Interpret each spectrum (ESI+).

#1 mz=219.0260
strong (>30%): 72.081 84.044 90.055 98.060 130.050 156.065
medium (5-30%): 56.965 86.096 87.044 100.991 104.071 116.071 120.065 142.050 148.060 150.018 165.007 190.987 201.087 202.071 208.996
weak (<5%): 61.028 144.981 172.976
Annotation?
By mass alone: 142.050 C6H8NO3+, 130.050 C5H8NO3+, 90.055 C3H8NO2+, 84.044 C4H6NO+. Retention 0.9 min.

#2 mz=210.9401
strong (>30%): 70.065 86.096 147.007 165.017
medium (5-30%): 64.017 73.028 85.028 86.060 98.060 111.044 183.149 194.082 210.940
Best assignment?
No confident match or formula. Retention 1.0 min.

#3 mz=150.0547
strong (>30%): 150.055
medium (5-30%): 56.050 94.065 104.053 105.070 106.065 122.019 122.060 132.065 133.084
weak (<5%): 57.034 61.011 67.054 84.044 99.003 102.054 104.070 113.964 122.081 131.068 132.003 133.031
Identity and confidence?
The ion is C8H8NO2+. Retention 1.7 min.

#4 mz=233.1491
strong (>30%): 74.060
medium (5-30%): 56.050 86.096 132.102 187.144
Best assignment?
Likely formula C10H20N2O4 ([M+H]+, ion C10H21N2O4+). Class: Carboxylic acids and derivatives. Retention 2.6 min.
Fragment ions: 56.050 = C3H6N+ | 74.060 = C3H8NO+ | 86.096 = C5H12N+ | 132.102 = C6H14NO2+ | 187.144 = C9H19N2O2+ (loss of CH2O2)
Ranked candidates for C10H20N2O4 [M+H]+: Threonylleucine, CC(C)CC(NC(=O)C(N)C(C)O)C(=O)O, p=30% | Thr-Ile, CCC(C)C(NC(=O)C(N)C(C)O)C(=O)O, p=10% | something else, p=60%

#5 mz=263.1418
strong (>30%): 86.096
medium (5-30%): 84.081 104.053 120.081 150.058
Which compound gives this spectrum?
[M+H]+ of C11H22N2O3S; probably Leu-met, CSCCC(NC(=O)C(N)CC(C)C)C(=O)O or a near isomer. Class: Carboxylic acids and derivatives. Retention 3.4 min.
Fragment ions: 84.081 = C5H10N+ | 86.096 = C5H12N+ | 104.053 = C4H10NS+ | 120.081 = C8H10N+ | 150.058 = C5H12NO2S+
Ranked candidates for C11H22N2O3S [M+H]+: Leu-met, CSCCC(NC(=O)C(N)CC(C)C)C(=O)O, p=18% | H-Ile-Met-OH, CCC(C)C(N)C(=O)NC(CCSC)C(=O)O, p=10% | something else, p=72%

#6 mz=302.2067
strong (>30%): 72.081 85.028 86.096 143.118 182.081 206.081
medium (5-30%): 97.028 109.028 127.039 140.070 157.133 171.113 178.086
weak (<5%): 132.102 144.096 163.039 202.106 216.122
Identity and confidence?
Likely formula C14H27N3O4 ([M+H]+, ion C14H28N3O4+). This scan alone may not settle the call. Retention 3.9 min.
Fragment ions: 72.081 = C4H10N+ | 85.028 = C4H5O2+ | 86.096 = C5H12N+ | 97.028 = C5H5O2+ | 109.028 = C6H5O2+ | 127.039 = C6H7O3+ | 132.102 = C6H14NO2+ | 140.070 = C7H10NO2+ | 143.118 = C7H15N2O+ | 157.133 = C8H17N2O+ | 163.039 = C9H7O3+ | 171.113 = C8H15N2O2+ | 216.122 = C10H18NO4+ (loss of C4H10N2)
Ranked candidates for C14H27N3O4 [M+H]+: Ala-Val-Ile, CCC(C)C(NC(=O)C(NC(=O)C(C)N)C(C)C)C(=O)O, p=14% | Ala-Val-Leu, CC(C)CC(NC(=O)C(NC(=O)C(C)N)C(C)C)C(=O)O, p=10% | something else, p=76%

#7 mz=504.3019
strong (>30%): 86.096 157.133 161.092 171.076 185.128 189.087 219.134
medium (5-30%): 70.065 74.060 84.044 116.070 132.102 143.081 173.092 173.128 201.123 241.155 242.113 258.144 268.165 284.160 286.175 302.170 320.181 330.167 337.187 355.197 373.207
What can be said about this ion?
Best ion formula, uncertain: C22H42N5O8+. Class: Carboxylic acids and derivatives. Retention 4.1 min.
Fragment ions: 70.065 = C4H8N+ | 74.060 = C3H8NO+ | 84.044 = C4H6NO+ | 86.096 = C5H12N+ | 116.070 = C5H10NO2+ | 132.102 = C6H14NO2+ | 143.081 = C6H11N2O2+ | 157.133 = C8H17N2O+ | 161.092 = C6H13N2O3+ | 171.076 = C7H11N2O3+ | 173.092 = C7H13N2O3+ | 173.128 = C8H17N2O2+ | 185.128 = C9H17N2O2+ | 189.087 = C7H13N2O4+ | 201.123 = C9H17N2O3+ | 219.134 = C9H19N2O4+ | 241.155 = C12H21N2O3+ | 242.113 = C10H16N3O4+ | 258.144 = C11H20N3O4+ | 268.165 = C13H22N3O3+ | 284.160 = C13H22N3O4+ | 286.175 = C13H24N3O4+ | 302.170 = C13H24N3O5+ | 320.181 = C13H26N3O6+ | 355.197 = C16H27N4O5+ | 373.207 = C16H29N4O6+

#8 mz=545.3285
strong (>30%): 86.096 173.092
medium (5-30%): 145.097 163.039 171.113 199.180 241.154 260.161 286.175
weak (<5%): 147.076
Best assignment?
Best ion formula, uncertain: C24H45N6O8+. Retention 4.2 min.
Fragment ions: 86.096 = C5H12N+ | 145.097 = C6H13N2O2+ | 147.076 = C5H11N2O3+ | 163.039 = C9H7O3+ | 171.113 = C8H15N2O2+ | 173.092 = C7H13N2O3+ | 199.180 = C11H23N2O+ | 241.154 = C12H21N2O3+ | 260.161 = C11H22N3O4+ | 286.175 = C13H24N3O4+

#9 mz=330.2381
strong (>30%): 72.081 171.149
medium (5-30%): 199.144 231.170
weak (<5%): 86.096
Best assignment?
Likely formula C16H31N3O4 ([M+H]+, ion C16H32N3O4+). Retention 4.3 min.
Fragment ions: 72.081 = C4H10N+ | 86.096 = C5H12N+ | 171.149 = C9H19N2O+ | 199.144 = C10H19N2O2+ | 231.170 = C11H23N2O3+ (loss of C5H9NO)
Ranked candidates for C16H31N3O4 [M+H]+: Val-Val-Leu, CC(C)CC(NC(=O)C(NC(=O)C(N)C(C)C)C(C)C)C(=O)O, p=29% | Val-Val-Ile, CCC(C)C(NC(=O)C(NC(=O)C(N)C(C)C)C(C)C)C(=O)O, p=18% | something else, p=53%

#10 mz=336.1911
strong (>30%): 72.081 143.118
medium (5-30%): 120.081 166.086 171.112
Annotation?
Tentatively Ala-Val-Phe, CC(N)C(=O)NC(C(=O)NC(Cc1ccccc1)C(=O)O)C(C)C or a related isomer (C17H25N3O4, [M+H]+). Class: Polypeptides. Retention 4.3 min.
Fragment ions: 72.081 = C4H10N+ | 120.081 = C8H10N+ | 143.118 = C7H15N2O+ | 166.086 = C9H12NO2+ | 171.112 = C8H15N2O2+
Ranked candidates for C17H25N3O4 [M+H]+: Ala-Val-Phe, CC(N)C(=O)NC(C(=O)NC(Cc1ccccc1)C(=O)O)C(C)C, p=25% | Val-Ala-Phe, CC(NC(=O)C(N)C(C)C)C(=O)NC(Cc1ccccc1)C(=O)O, p=7% | something else, p=68%

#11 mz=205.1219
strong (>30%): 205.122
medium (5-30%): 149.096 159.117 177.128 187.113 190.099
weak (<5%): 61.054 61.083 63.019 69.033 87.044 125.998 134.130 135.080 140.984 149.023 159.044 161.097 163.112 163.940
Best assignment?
Likely formula C13H16O2 ([M+H]+, ion C13H17O2+). Retention 4.6 min.
Fragment ions: 69.033 = C4H5O+ | 87.044 = C4H7O2+ | 135.080 = C9H11O+ (loss of C4H6O) | 149.096 = C10H13O+ (loss of C3H4O) | 159.117 = C12H15+ (loss of CH2O2) | 161.097 = C11H13O+ (loss of C2H4O) | 163.112 = C11H15O+ (loss of C2H2O) | 177.128 = C12H17O+ (loss of CO) | 190.099 = C12H14O2+• | 205.122 = C13H17O2+ (precursor)
Ranked candidates for C13H16O2 [M+H]+: 2,5,7,8-tetramethyl-2H-chromen-6-ol, Cc1c(C)c2c(c(C)c1O)C=CC(C)O2, p=30% | 8-hydroxy-3,5,7-trimethyl-3,4-dihydro-2H-naphthalen-1-one, Cc1cc(C)c2c(c1O)C(=O)CC(C)C2, p=4% | something else, p=66%

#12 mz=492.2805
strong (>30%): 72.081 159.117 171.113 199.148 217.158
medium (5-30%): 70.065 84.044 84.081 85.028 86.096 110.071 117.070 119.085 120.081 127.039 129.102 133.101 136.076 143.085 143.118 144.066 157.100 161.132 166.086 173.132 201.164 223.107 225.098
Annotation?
Candidate ion formulas, none certain: C24H38N5O6+ 0.22. By mass alone: 173.132 C13H17+, 171.113 C8H15N2O2+, 161.132 C12H17+, 159.117 C12H15+, 144.066 C6H10NO3+, 143.118 C7H15N2O+, 143.085 C11H11+, 136.076 C8H10NO+, 133.101 C10H13+, 129.102 C6H13N2O+, 127.039 C6H7O3+, 120.081 C8H10N+, 119.085 C9H11+, 117.070 C9H9+, 110.071 C5H8N3+, 86.096 C5H12N+, 85.028 C4H5O2+, 84.081 C5H10N+, 84.044 C4H6NO+, 72.081 C4H10N+, 70.065 C4H8N+. Retention 4.7 min.

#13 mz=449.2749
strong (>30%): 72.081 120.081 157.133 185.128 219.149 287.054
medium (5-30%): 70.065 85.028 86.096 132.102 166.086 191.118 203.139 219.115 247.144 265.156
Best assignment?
Likely formula C23H36N4O5 ([M+H]+, ion C23H37N4O5+). Class: Polypeptides. Retention 5.4 min.
Fragment ions: 70.065 = C4H8N+ | 72.081 = C4H10N+ | 85.028 = C4H5O2+ | 86.096 = C5H12N+ | 120.081 = C8H10N+ | 132.102 = C6H14NO2+ | 157.133 = C8H17N2O+ | 166.086 = C9H12NO2+ | 185.128 = C9H17N2O2+ | 191.118 = C11H15N2O+ | 203.139 = C9H19N2O3+ | 219.149 = C13H19N2O+ | 247.144 = C14H19N2O2+

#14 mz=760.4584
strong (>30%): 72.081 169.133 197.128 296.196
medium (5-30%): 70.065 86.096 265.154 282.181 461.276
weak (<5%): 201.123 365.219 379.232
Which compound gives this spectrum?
By mass alone: 169.133 C9H17N2O+, 86.096 C5H12N+, 72.081 C4H10N+, 70.065 C4H8N+. Retention 6.1 min.

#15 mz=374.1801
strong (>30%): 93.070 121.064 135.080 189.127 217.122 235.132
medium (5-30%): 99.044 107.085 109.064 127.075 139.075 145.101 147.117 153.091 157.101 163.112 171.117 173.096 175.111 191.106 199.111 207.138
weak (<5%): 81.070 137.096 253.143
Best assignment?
Likely formula C17H24O8 ([M+NH4]+, ion C17H28NO8+). Retention 7.0 min.
Fragment ions: 81.070 = C6H9+ | 93.070 = C7H9+ | 99.044 = C5H7O2+ | 107.085 = C8H11+ | 109.064 = C7H9O+ | 121.064 = C8H9O+ | 127.075 = C7H11O2+ | 135.080 = C9H11O+ | 137.096 = C9H13O+ | 139.075 = C8H11O2+ | 145.101 = C11H13+ | 147.117 = C11H15+ | 153.091 = C9H13O2+ | 157.101 = C12H13+ | 163.112 = C11H15O+ | 171.117 = C13H15+ | 173.096 = C12H13O+ | 175.111 = C12H15O+ | 189.127 = C13H17O+ | 191.106 = C12H15O2+ | 199.111 = C14H15O+ | 207.138 = C13H19O2+ | 217.122 = C14H17O2+ | 235.132 = C14H19O3+ | 253.143 = C14H21O4+

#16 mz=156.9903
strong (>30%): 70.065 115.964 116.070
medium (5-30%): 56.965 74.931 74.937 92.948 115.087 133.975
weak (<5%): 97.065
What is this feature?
No confident match or formula. Retention 7.5 min.

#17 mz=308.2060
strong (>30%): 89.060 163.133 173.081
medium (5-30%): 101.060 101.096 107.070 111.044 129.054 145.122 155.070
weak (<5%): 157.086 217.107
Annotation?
The ion is C14H30NO6+. Retention 7.9 min.
Fragment ions: 89.060 = C4H9O2+ | 101.060 = C5H9O2+ | 101.096 = C6H13O+ | 107.070 = C4H11O3+ | 111.044 = C6H7O2+ | 129.054 = C6H9O3+ | 145.122 = C8H17O2+ | 155.070 = C8H11O3+ | 157.086 = C8H13O3+ | 163.133 = C8H19O3+

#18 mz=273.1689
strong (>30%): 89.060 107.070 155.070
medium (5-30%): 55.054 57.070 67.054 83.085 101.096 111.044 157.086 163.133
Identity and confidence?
Best ion formula, uncertain: C14H25O5+. Retention 7.9 min.
Fragment ions: 55.054 = C4H7+ | 57.070 = C4H9+ | 67.054 = C5H7+ | 83.085 = C6H11+ | 89.060 = C4H9O2+ | 101.096 = C6H13O+ | 107.070 = C4H11O3+ | 111.044 = C6H7O2+ | 155.070 = C8H11O3+ | 157.086 = C8H13O3+ | 163.133 = C8H19O3+
Ranked candidates for C14H26O6 [M+H-H2O]+: 6-[2-(2-butoxyethoxy)ethoxy]-6-oxohexanoic acid, CCCCOCCOCCOC(=O)CCCCC(=O)O, p=14% | something else, p=86%

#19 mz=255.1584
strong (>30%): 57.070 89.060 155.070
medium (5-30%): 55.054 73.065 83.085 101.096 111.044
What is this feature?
Best ion formula, uncertain: C14H23O4+. Retention 7.9 min.
Fragment ions: 55.054 = C4H7+ | 57.070 = C4H9+ | 73.065 = C4H9O+ | 83.085 = C6H11+ | 101.096 = C6H13O+ | 111.044 = C6H7O2+ | 155.070 = C8H11O3+

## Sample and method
Organism: Nicotiana benthamiana
Mass spectrometer: Q Exactive
Preparation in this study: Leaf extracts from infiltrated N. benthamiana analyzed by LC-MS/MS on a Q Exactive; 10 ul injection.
Treatment: no labeled substrate
Material: leaf
Genotype: empty vector
Study: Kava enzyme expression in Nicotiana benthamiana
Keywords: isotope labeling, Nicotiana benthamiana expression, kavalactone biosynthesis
